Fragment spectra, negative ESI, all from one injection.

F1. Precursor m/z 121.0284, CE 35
peak_list = [(59.013, 12), (65.997, 20), (71.013, 52, "C3H3O2-"), (93.033, 100, "C6H5O-"), (94.992, 16), (102.075, 9), (121.028, 100, "C7H5O2- (precursor)")]
Result: C7H5O2-; most likely C7H6O2 as [M-H]-. No structure assigned. The spectrum may be mixed. Retention 11.7 min.
Possible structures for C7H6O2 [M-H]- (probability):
  3-Hydroxybenzaldehyde, O=Cc1cccc(O)c1 0.13
  2-Hydroxybenzaldehyde, O=Cc1ccccc1O 0.04
  other 0.83

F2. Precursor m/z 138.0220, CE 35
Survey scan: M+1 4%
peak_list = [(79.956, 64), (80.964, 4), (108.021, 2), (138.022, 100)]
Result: Reads as inorganic or metal-containing ion. Retention 11.7 min.

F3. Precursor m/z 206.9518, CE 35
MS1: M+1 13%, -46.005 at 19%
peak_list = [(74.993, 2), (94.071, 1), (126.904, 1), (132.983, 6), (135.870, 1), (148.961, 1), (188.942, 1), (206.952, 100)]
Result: Reads as inorganic or metal-containing ion. A better scan would help confirm this. Retention 11.7 min.

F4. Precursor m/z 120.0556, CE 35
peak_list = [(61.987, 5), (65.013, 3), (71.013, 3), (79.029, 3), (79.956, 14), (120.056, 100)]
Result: Fragments with one fitting formula: 79.029 C4H3N2-. Retention 11.7 min.

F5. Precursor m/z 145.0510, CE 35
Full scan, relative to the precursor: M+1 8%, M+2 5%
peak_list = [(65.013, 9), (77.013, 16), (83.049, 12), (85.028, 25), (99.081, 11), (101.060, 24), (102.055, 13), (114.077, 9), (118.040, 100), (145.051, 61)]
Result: Losses from the precursor: CO2 to 101.060, C2H4O2 to 85.028. Fragments with one fitting formula: 118.040 C6H4N3-, 101.060 C5H9O2-, 85.028 C4H5O2-, 83.049 C5H7O-. Retention 11.7 min.

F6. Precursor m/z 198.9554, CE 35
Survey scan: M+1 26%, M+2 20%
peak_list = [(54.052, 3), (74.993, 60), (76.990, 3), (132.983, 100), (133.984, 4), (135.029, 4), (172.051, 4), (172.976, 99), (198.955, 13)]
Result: Reads as inorganic or metal-containing ion. Retention 11.8 min.

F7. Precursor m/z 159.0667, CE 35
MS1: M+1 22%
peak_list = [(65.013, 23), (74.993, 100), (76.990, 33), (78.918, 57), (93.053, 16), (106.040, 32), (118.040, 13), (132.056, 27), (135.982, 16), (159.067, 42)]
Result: Fragments with one fitting formula: 118.040 C6H4N3-, 106.040 C5H4N3-. Retention 11.8 min.

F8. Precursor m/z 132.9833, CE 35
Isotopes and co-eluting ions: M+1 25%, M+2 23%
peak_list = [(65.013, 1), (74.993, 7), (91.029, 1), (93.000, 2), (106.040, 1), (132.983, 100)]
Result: Unknown. Retention 11.8 min.

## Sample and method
Acquired on: Q Exactive
Run type: standard
Material: standard mix of compounds in water
Method: HILIC negative mode DDA
This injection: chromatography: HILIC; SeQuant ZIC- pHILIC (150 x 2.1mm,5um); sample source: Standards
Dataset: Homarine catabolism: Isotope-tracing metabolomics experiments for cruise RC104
